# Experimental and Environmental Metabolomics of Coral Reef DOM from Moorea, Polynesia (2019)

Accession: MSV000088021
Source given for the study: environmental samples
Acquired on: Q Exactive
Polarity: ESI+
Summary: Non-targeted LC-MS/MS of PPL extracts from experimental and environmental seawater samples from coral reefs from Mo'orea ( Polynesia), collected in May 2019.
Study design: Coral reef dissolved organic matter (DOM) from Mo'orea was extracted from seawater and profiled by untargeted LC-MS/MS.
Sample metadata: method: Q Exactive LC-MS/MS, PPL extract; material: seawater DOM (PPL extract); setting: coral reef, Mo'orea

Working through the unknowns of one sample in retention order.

spec = Spectrum(id="F1", pepmass=470.2388, charge="1+", rt_sec=506, mzs=[453.1739,155.0705,193.0497,139.1119,89.0598,183.1383,133.0860,121.1012,237.0750,149.0235,421.1906,403.1745,409.1486,435.2004,111.0442,83.0494,81.0701,281.1020,375.1826,123.0805,357.1702,343.1541,315.1595,283.1335,93.0700,95.0857,171.1380,99.0441,325.1439,127.0754,109.0648,283.1668,95.0493,297.1490,215.1075,107.0857], intensities=[1000,876,549,540,489,428,367,294,245,222,216,210,191,179,175,171,169,167,166,166,150,143,140,136,130,129,128,126,125,125,124,117,117,115,114,113], ion=["","C8H11O3+","C10H9O4+","C9H15O+","C4H9O2+","C11H19O2+","C6H13O3+","C9H13+","","C8H5O3+","","C22H27O7+ loss of CH9NO2","","C23H31O8+ loss of H2O + NH3","C6H7O2+","C5H7O+","C6H9+","C14H17O6+","","C8H11O+","C21H25O5+","C20H23O5+","","","C7H9+","C7H11+","C10H19O2+","C5H7O2+","C20H21O4+","C7H11O2+","C7H9O+","","C6H7O+","","C14H15O2+","C8H11+"])
Annotation: C23H36NO9+; most likely C23H32O9 as [M+NH4]+. No structure assigned. Estimated probability 0.83.

spec = Spectrum(id="F2", pepmass=409.1497, rt_sec=507, mzs=[155.0704,261.1335,173.0812,217.1070,83.0494,101.0598,111.0442,87.0442,119.0704,149.0235,127.0755,84.0526,102.0631,129.0546,156.0738,205.1070,109.0651,206.1103,271.1331,193.0500,229.1225,215.1073,145.1011,377.1567,257.1178,85.0650,137.0602,133.1013,95.0856,107.0857,225.1283,123.0807,299.1338,359.1478,113.0598,119.0852], intensities=[1000,446,349,299,248,208,171,135,95,68,67,60,59,58,56,56,52,49,46,39,39,39,37,37,36,36,36,36,36,35,35,35,35,35,34,34], ion=["C8H11O3+","C12H21O6+","C8H13O4+","C10H17O5+","C5H7O+","C5H9O2+","C6H7O2+","C4H7O2+","C5H11O3+","C8H5O3+","C7H11O2+","","","C6H9O3+","","C9H17O5+","C7H9O+","","C17H19O3+","","","","","","","","","","","","","","","","",""])
Annotation: C20H25O9+; most likely C20H24O9 as [M+H]+. No structure assigned. Estimated probability 0.85.
Chance of each structure for C20H24O9 [M+H]+: O=C1CCCCC(=O)OCCOC(=O)c2ccccc2C(=O)OCCOCCO1 (0.47); O=C1CCCCC(=O)OCCOC(=O)c2cccc(c2)C(=O)OCCOCCO1 (0.05); not listed (0.48)

spec = Spectrum(id="F3", pepmass=454.2072, charge="1+", rt_sec=507, mzs=[419.2114,405.1926,387.1826,359.1862,405.1531,327.1601,345.1702,341.1755,229.1228,359.1482,373.2021,155.0704,107.0857,129.0912,313.1806,437.2295,281.1536,299.1284,377.1569,145.1012,299.1643,309.1493,171.1163,271.1330,387.1366,93.0700,313.1433,121.1014,239.1080,285.1490,105.0700,373.1639,135.0806,119.0857,295.1703,109.0650], intensities=[1000,936,828,821,670,631,613,578,544,539,507,499,497,495,475,455,454,448,437,428,426,419,419,416,409,402,396,384,380,380,378,378,377,377,375,375], ion=["","","","C21H27O5+ loss of CH5NO4","","C20H23O4+","C20H25O5+","C21H25O4+","C15H17O2+","C20H23O6+ loss of C2H9NO3","","C8H11O3+","C8H11+","C7H13O2+","C20H25O3+","","C19H21O2+","","","C11H13+","C19H23O3+","C20H21O3+","C13H15+","C17H19O3+","","C7H9+","C19H21O4+","C9H13+","","C18H21O3+","C8H9+","C21H25O6+ loss of CH7NO3","C9H11O+","C9H11+","C20H23O2+","C7H9O+"])
Annotation: C22H32NO9+; most likely C22H28O9 as [M+NH4]+. No structure assigned. Estimated probability 0.86.

spec = Spectrum(id="F4", pepmass=260.2222, charge="1+", rt_sec=509, mzs=[193.1225,106.0864,229.1438,147.1170,165.1276,88.0758,243.1593,199.1694,211.1331,123.1169,242.1259,225.1491,196.1051,175.1119,105.0701,149.1326,107.0856,81.0701,83.0494,121.1013,193.1585,175.1484,113.0597,95.0856,133.1012,150.1001,242.2110,119.0854,109.0646,183.1380,200.1055,109.1014,178.0941,215.1470,93.0701,197.1534], intensities=[1000,939,920,596,543,504,297,270,121,120,120,117,102,102,99,97,76,70,63,62,61,58,56,56,56,50,44,41,39,39,38,37,35,34,34,34], ion=["","C4H12NO2+","","C11H15+","C11H17O+ loss of C3H13NO2","C4H10NO+","","C12H23O2+ loss of C2H7NO","","C9H15+","","","","","C8H9+","C11H17+","C8H11+","C6H9+","C5H7O+","C9H13+","C13H21O+ loss of CH9NO2","C13H19+ loss of CH11NO3","C6H9O2+","C7H11+","C10H13+","","C14H28NO2+ loss of H2O","C9H11+","","","","","","","",""])
Annotation: C14H30NO3+; most likely C14H29NO3 as [M+H]+. No structure assigned. Class: Fatty Acyls. Estimated probability 0.74.
Chance of each structure for C14H29NO3 [M+H]+: N,N-bis(2-hydroxyethyl)decanamide, CCCCCCCCCC(=O)N(CCO)CCO (0.41); not listed (0.59)

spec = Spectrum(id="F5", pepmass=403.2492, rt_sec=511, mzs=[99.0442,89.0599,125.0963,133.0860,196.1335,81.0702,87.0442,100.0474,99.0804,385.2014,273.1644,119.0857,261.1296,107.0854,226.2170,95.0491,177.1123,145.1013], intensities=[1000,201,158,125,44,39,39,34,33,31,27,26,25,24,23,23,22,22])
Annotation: Fragments with one fitting formula: 133.0860 C6H13O3+, 125.0963 C8H13O+, 99.0442 C5H7O2+, 89.0599 C4H9O2+. Candidate ion formulas, none certain: C24H35O5+, score 0.20.

spec = Spectrum(id="F6", pepmass=239.1280, charge="1+", rt_sec=513, mzs=[149.0598,105.0335], intensities=[1000,318], ion=["C9H9O2+ loss of C4H10O2","C7H5O+"])
Annotation: Tentatively 2-(2-ethoxyethoxy)ethyl benzoate, CCOCCOCCOC(=O)c1ccccc1 (C13H18O4, [M+H]+). Class: Benzene and substituted derivatives. Estimated probability 0.55.
Chance of each structure for C13H18O4 [M+H]+: 2-(2-ethoxyethoxy)ethyl benzoate, CCOCCOCCOC(=O)c1ccccc1 (0.55); not listed (0.45)

spec = Spectrum(id="F7", pepmass=227.1467, rt_sec=514, mzs=[227.1466,153.0911,149.0963,121.1012,95.0856,177.1640,125.0962,100.1121,101.1155,81.0701,107.0856,109.1013,135.1169,93.0700,111.0805,83.0857,77.0058,195.1017,167.1068,181.1223,151.1119,95.0492,123.1169,102.1188,209.1511,79.0545,135.0806,151.1484,177.0912,133.1013,175.1482,131.0526,149.1327,83.0493,119.0858,144.1217], intensities=[1000,263,114,114,110,93,82,68,57,55,54,46,34,32,21,20,18,18,18,17,17,17,16,16,15,14,14,14,13,12,12,11,11,9,9,9], ion=["C13H23OS+ (precursor)","","C10H13O+ loss of C3H10S","C9H13+","C7H11+","C13H21+ loss of H2OS","C8H13O+","","","C6H9+","C8H11+","C8H13+","C10H15+ loss of C3H8OS","C7H9+","C7H11O+","C6H11+","C2H5OS+","","","","C10H15O+ loss of C3H8S","C6H7O+","C9H15+","","","C6H7+","C9H11O+ loss of C4H12S","C11H19+ loss of C2H4OS","","C10H13+ loss of C3H10OS","C13H19+ loss of H4OS","C6H11OS+ loss of C7H12","C11H17+ loss of C2H6OS","","",""])
Annotation: C13H23OS+; most likely C13H22OS as [M+H]+. No structure assigned. A better scan would help confirm this. Estimated probability 0.82.

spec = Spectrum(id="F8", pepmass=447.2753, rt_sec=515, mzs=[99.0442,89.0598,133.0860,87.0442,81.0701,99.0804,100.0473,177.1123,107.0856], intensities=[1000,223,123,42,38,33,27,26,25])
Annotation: Candidate ion formulas, none certain: C26H39O6+, score 0.52. Under C26H39O6+: assigned ions: 99.0442 C5H7O2+, 87.0442 C4H7O2+.
